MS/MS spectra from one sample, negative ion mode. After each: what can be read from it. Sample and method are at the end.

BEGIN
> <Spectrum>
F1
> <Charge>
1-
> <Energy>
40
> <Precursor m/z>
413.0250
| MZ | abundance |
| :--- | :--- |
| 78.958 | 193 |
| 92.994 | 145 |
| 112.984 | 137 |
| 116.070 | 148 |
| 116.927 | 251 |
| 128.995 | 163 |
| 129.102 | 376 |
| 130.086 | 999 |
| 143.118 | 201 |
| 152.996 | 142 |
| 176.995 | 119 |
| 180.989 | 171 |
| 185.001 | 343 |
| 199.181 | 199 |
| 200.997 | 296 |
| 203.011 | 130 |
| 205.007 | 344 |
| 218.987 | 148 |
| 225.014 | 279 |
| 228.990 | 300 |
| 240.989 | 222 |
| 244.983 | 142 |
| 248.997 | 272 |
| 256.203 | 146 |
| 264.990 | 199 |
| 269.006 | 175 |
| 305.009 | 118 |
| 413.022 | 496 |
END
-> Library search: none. Tentative formulas, best first: C11H14N2O13P- (score 0.21, explains 79%); C10H15N4O10P2- (score 0.09, explains 87%). The spectrum may be mixed. RT 345 s.

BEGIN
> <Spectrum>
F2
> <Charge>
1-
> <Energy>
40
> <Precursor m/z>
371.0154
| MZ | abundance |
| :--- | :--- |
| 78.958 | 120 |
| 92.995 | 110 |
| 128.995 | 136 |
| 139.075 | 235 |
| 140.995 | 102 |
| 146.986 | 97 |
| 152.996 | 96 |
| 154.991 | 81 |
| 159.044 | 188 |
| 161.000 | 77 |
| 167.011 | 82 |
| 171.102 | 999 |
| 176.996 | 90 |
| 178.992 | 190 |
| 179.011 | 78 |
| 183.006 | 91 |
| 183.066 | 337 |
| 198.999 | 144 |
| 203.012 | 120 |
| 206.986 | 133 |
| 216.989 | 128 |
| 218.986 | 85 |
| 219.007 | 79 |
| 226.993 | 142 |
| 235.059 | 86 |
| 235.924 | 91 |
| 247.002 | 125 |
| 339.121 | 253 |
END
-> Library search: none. Tentative formulas, best first: C8H13N4O9P2- (score 0.31, explains 90%). The spectrum may be mixed. RT 344 s.

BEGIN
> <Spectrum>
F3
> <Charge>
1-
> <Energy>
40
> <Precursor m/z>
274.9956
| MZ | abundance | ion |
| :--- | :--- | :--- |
| 68.995 | 136 | CF3- |
| 70.992 | 180 | C3FO- |
| 78.999 | 201 |  |
| 92.994 | 477 | C3F3- (C6H2F4O2 lost) |
| 116.995 | 114 | C5F3- (C4H2F4O2 lost) |
| 118.991 | 122 |  |
| 120.989 | 999 | C4F3O- (C5H2F4O lost) |
| 128.996 | 175 |  |
| 130.991 | 129 |  |
| 140.995 | 655 |  |
| 142.991 | 252 |  |
| 147.005 | 114 |  |
| 161.002 | 990 |  |
| 166.992 | 141 |  |
| 170.987 | 386 |  |
| 178.992 | 206 |  |
| 186.999 | 110 |  |
| 190.993 | 239 |  |
| 206.897 | 141 |  |
| 206.987 | 276 |  |
| 207.008 | 134 |  |
| 210.999 | 293 |  |
| 214.993 | 208 |  |
| 226.992 | 162 |  |
| 231.006 | 465 | C8H2F7- (CO2 lost) |
| 234.978 | 228 |  |
| 235.003 | 170 |  |
| 254.984 | 318 |  |
END
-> Ion formula probably C9H2F7O2-. RT 344 s.

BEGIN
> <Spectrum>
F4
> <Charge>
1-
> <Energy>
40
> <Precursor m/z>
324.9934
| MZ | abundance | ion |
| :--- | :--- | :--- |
| 68.994 | 337 |  |
| 104.994 | 357 |  |
| 112.984 | 596 |  |
| 128.995 | 744 |  |
| 146.986 | 370 |  |
| 149.002 | 429 |  |
| 152.995 | 480 |  |
| 153.015 | 328 | C3H5F3NaO2- (C4F4O3 lost) |
| 154.991 | 679 |  |
| 170.986 | 701 |  |
| 173.001 | 436 |  |
| 176.996 | 371 |  |
| 180.990 | 408 |  |
| 181.009 | 361 | C4H3F6O- (C3H2FNaO4 lost) |
| 190.992 | 410 | C5HF6O- (C2H4FNaO4 lost) |
| 192.989 | 565 |  |
| 197.002 | 580 | C4H3F6O2- (C3H2FNaO3 lost) |
| 200.996 | 585 |  |
| 216.990 | 630 |  |
| 219.780 | 999 |  |
| 220.983 | 919 |  |
| 236.997 | 404 |  |
| 240.991 | 545 |  |
| 244.984 | 327 | C5H3F5NaO4- (C2H2F2O lost) |
| 256.984 | 556 | C6H3F5NaO4- (CH2F2O lost) |
| 257.034 | 377 |  |
| 264.992 | 646 |  |
| 281.003 | 530 | C6H5F7NaO3- (CO2 lost) |
END
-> Ion formula probably C7H5F7NaO5-. Another ion of the same compound would help confirm this. The spectrum may be mixed. RT 343 s.

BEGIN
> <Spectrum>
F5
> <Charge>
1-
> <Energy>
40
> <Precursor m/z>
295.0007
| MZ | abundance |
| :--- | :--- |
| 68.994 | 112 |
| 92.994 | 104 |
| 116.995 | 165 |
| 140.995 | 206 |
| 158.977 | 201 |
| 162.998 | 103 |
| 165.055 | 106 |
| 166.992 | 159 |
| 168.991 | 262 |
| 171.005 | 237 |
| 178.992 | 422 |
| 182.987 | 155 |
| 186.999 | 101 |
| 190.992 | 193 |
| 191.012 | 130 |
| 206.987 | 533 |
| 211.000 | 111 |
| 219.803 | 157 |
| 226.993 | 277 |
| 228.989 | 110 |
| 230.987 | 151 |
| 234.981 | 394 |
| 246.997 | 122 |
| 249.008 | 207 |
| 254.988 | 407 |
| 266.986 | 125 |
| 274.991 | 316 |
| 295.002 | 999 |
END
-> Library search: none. No formula scored well. Mass differences fit C2H4O2 to 234.981. The spectrum may be mixed. RT 347 s.

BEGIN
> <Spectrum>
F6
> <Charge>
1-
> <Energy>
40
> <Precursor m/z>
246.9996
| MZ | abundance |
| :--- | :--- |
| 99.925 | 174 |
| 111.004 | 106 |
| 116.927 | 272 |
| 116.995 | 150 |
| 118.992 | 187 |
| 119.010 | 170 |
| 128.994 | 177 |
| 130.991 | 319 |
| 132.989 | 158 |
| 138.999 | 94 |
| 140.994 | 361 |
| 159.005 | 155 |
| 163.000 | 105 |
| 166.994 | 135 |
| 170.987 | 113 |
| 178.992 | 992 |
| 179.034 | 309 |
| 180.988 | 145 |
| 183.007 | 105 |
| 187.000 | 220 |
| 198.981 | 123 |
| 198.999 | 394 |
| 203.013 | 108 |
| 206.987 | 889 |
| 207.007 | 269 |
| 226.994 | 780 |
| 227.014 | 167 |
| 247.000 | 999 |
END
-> Composition C8H2F7O-; not identified further. The spectrum may be mixed. RT 345 s.

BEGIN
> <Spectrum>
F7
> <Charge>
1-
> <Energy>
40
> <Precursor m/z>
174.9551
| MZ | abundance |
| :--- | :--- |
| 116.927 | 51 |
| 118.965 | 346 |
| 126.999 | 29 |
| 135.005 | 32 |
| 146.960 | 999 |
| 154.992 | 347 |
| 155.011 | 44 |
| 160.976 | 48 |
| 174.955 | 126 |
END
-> Likely inorganic or metal-containing ion. RT 344 s.

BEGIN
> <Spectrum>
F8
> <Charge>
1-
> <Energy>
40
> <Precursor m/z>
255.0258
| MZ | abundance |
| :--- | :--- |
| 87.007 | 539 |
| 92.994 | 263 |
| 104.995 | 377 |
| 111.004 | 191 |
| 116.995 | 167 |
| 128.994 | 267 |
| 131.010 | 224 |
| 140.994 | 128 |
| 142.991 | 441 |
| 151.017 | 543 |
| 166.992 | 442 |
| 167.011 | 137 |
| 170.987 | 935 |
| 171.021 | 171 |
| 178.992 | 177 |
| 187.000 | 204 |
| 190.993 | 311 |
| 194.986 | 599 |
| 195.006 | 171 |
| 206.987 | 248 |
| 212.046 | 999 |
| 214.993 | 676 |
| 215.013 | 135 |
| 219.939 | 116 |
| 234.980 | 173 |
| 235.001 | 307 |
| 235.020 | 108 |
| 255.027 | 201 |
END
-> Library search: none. No formula scored well. The spectrum may be mixed. RT 346 s.

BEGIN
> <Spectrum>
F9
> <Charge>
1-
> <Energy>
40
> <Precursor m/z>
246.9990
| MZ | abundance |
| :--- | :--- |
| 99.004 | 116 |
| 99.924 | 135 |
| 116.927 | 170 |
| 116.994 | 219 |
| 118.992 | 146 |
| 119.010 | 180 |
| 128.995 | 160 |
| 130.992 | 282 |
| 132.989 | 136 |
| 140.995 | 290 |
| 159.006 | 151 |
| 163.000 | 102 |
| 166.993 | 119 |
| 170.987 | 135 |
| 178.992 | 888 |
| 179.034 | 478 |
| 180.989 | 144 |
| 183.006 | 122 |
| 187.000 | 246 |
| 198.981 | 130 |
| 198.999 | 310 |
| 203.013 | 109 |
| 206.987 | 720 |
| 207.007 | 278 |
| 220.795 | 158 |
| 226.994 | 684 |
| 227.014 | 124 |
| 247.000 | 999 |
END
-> Ion C8H2F7O-, likely [M-H]- of C8H3F7O; structure open. The spectrum may be mixed. RT 345 s.

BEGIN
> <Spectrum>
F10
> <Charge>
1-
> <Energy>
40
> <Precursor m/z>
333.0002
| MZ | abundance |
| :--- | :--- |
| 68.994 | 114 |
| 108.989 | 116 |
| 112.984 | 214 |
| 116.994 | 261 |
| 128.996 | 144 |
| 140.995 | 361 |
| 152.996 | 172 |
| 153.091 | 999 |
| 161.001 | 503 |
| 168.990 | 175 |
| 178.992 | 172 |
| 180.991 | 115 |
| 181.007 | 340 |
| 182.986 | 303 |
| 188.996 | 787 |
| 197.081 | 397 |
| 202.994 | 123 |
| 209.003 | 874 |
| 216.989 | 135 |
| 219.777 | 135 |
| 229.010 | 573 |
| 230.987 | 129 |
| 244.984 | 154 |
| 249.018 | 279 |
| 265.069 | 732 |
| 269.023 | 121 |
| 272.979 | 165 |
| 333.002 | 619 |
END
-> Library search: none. No formula scored well. The spectrum may be mixed. RT 343 s.

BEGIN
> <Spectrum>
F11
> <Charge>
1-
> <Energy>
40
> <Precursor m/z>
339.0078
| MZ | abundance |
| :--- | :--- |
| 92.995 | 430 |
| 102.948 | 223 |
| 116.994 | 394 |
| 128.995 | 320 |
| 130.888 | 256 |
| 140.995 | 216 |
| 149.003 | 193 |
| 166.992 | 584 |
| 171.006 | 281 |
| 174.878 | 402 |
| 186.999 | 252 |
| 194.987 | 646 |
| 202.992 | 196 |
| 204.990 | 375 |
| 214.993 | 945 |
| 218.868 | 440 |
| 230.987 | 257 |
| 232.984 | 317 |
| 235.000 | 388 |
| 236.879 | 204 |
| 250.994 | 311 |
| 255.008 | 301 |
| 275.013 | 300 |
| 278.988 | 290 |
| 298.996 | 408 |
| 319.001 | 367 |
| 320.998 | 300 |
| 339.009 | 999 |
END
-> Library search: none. No formula scored well. Mass differences fit H2O to 320.998, HF to 319.001. RT 347 s.

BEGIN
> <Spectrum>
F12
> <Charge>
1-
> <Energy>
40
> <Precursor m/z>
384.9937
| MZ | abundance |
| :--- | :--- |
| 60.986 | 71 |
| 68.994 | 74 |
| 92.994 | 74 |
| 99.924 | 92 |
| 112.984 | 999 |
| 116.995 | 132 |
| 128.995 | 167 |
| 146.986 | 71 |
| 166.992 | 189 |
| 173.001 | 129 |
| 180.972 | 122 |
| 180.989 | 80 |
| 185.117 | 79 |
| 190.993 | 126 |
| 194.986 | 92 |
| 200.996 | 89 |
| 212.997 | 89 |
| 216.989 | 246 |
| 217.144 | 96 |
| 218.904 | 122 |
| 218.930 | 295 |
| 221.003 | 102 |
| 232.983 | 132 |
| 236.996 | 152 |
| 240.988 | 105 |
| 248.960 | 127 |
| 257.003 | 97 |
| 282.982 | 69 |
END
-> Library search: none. Tentative formulas, best first: C11H14ClN2O7S2- (score 0.13, explains 88%). The spectrum may be mixed. RT 346 s.

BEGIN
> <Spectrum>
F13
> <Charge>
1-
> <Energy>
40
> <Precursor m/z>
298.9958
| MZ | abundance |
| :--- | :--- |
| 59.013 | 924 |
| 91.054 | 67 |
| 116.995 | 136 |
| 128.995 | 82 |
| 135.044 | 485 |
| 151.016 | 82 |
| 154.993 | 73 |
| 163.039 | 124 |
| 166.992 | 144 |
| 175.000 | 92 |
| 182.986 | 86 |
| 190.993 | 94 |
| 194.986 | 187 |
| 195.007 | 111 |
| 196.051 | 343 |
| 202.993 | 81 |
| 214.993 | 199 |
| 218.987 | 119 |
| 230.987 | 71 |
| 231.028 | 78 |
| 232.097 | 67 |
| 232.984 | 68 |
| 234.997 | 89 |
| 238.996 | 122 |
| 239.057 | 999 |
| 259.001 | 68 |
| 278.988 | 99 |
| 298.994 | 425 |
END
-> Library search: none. No formula scored well. The spectrum may be mixed. RT 346 s.

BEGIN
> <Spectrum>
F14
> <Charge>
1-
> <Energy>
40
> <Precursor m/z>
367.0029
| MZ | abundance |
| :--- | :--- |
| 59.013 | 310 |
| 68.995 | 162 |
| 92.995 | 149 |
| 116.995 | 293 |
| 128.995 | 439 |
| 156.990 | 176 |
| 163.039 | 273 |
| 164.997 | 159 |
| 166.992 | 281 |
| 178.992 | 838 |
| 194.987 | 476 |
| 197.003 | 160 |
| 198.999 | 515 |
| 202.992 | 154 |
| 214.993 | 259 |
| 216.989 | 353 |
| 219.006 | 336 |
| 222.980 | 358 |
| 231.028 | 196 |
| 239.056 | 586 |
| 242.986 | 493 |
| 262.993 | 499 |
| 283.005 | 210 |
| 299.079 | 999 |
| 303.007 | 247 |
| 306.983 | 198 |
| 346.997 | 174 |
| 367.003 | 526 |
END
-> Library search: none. No formula scored well. Mass differences fit HF to 346.997, C2H4O2 to 306.983. RT 346 s.

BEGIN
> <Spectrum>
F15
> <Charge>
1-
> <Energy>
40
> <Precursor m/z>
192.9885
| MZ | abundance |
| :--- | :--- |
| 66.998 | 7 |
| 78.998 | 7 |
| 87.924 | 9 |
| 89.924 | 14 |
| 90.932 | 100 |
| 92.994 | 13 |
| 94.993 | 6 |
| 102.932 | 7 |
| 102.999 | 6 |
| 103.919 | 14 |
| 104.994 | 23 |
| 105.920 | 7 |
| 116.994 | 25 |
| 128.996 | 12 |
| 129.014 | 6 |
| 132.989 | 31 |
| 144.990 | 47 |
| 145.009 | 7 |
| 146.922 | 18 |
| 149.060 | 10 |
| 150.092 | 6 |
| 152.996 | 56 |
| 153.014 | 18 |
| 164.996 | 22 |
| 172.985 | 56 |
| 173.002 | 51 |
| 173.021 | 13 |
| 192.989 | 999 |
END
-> Composition C5F7-; not identified further. Another ion of the same compound would help confirm this. RT 346 s.

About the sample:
Organism: Edwardsiella tarda
MS platform: Agilent 6470A
Preparation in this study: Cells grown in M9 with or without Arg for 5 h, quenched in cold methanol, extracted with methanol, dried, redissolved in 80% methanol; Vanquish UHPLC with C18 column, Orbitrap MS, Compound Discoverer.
This injection: time: 5 h; strain: ATCC 15947; medium: M9 minimal medium; treatment: exogenous L-arginine; material: Bacterial cells
Title: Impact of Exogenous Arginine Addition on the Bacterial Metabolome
